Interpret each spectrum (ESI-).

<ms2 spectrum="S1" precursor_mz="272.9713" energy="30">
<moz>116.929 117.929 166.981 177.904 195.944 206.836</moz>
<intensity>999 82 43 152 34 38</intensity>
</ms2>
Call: Reads as inorganic or metal-containing ion. The spectrum may be mixed. RT 3.8 min.

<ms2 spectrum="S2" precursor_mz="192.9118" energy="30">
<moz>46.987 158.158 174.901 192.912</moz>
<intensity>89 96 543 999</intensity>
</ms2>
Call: Reads as inorganic or metal-containing ion. This scan alone may not settle the call. RT 3.8 min.

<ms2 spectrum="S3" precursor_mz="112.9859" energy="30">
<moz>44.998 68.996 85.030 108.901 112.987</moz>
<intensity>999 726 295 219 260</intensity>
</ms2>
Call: Losses from the precursor: CO2 to 68.996. Composition C2F3O2-; not identified further. Much of the strong signal is not assigned to this ion. RT 3.8 min.

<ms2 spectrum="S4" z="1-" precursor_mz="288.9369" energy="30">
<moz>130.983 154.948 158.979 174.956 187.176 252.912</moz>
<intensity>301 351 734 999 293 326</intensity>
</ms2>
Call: Reads as inorganic or metal-containing ion. RT 3.8 min.

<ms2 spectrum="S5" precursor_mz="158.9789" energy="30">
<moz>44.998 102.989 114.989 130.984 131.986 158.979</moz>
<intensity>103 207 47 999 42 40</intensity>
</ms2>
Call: Likely magnesium adduct ion: MgC3H3O6-. RT 3.8 min.

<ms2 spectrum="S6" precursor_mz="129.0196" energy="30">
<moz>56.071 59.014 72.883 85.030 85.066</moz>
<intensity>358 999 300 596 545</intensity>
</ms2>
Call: Losses from the precursor: CO2 to 85.030. Fragments: 85.030 C4H5O2-, 59.014 C2H3O2-. Ion C5H5O4-, likely [M-H]- of C5H6O4; structure open. The spectrum may be mixed. RT 3.8 min.

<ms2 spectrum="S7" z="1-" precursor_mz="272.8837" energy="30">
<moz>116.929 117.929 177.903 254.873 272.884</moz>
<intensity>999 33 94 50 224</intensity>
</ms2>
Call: Reads as inorganic or metal-containing ion. RT 3.8 min.

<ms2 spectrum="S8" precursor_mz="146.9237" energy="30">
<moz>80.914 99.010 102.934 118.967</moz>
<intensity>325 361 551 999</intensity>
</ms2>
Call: Reads as inorganic or metal-containing ion. The spectrum may be mixed. RT 3.8 min.

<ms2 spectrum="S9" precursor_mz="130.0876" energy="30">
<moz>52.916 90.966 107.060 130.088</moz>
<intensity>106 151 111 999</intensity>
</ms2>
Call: Composition C6H12NO2-; not identified further. RT 3.8 min.

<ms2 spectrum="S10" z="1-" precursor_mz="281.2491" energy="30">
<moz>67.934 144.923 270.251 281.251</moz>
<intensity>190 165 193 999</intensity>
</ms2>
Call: Composition C18H33O2-; not identified further. RT 3.8 min.

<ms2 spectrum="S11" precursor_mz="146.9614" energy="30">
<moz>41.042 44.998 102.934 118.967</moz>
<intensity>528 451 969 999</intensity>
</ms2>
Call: Reads as inorganic or metal-containing ion. This scan alone may not settle the call. The spectrum may be mixed. RT 3.8 min.

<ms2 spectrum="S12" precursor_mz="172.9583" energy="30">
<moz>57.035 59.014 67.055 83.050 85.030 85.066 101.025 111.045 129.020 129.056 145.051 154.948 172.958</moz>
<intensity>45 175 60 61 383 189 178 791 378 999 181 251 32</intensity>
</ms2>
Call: No confident formula. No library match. The spectrum may be mixed. RT 3.8 min.

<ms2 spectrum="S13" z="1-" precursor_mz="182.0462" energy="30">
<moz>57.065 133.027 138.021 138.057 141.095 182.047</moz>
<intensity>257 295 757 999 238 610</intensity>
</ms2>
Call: Losses from the precursor: CO2 to 138.057. Ion C8H8NO4-, likely [M-H]- of C8H9NO4; structure open. This scan alone may not settle the call. RT 3.8 min.
Possible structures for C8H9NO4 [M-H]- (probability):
Dihydroxyphenylglycine, NC(C(=O)O)c1cc(O)cc(O)c1: 0.26
5-hydroxy-2-(4-methyl-1,3-dioxetan-2-yl)-1H-pyridin-4-one, CC1OC(c2cc(=O)c(O)c[nH]2)O1: 0.04
not listed: 0.70

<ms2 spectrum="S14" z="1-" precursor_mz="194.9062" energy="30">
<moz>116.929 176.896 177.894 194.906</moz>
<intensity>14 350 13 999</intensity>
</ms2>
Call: Reads as inorganic or metal-containing ion. RT 3.9 min.

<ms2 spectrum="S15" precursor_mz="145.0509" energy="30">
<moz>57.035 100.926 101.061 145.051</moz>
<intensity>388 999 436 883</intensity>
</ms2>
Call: Losses from the precursor: CO2 to 101.061. Composition C6H9O4-; not identified further. The spectrum may be mixed. RT 3.9 min.

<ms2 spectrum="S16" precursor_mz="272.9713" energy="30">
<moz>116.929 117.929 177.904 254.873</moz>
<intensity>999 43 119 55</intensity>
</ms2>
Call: Reads as inorganic or metal-containing ion. The spectrum may be mixed. RT 3.9 min.

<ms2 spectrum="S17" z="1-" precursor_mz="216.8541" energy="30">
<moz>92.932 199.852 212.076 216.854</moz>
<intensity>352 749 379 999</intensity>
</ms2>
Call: Reads as inorganic or metal-containing ion. This scan alone may not settle the call. RT 3.9 min.

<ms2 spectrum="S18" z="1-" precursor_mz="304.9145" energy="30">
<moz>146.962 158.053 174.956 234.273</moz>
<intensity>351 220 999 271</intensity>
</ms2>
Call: Reads as inorganic or metal-containing ion. RT 3.9 min.

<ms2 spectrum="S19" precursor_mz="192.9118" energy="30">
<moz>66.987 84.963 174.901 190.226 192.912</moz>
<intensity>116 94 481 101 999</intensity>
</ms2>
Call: Reads as inorganic or metal-containing ion. RT 3.9 min.

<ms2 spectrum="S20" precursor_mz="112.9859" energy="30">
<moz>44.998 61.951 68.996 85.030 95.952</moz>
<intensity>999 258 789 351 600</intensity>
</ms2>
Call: Losses from the precursor: CO2 to 68.996. Composition C2F3O2-; not identified further. Much of the strong signal is not assigned to this ion. RT 3.9 min.

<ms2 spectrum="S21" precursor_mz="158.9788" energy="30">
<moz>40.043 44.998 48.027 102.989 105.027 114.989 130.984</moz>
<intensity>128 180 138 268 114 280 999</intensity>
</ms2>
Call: Likely magnesium adduct ion: MgC3H3O6-. RT 3.9 min.

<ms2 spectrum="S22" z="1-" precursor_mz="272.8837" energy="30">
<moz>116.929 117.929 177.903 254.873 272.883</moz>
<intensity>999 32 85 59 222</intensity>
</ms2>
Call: Reads as inorganic or metal-containing ion. RT 3.9 min.

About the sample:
Instrument: Thermo Orbitrap Exploris 120
Strain: isolate B61
Method: negative ion mode
Material: sterilized milk culture
Treatment: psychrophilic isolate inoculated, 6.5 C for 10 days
Group: psychrophile
Run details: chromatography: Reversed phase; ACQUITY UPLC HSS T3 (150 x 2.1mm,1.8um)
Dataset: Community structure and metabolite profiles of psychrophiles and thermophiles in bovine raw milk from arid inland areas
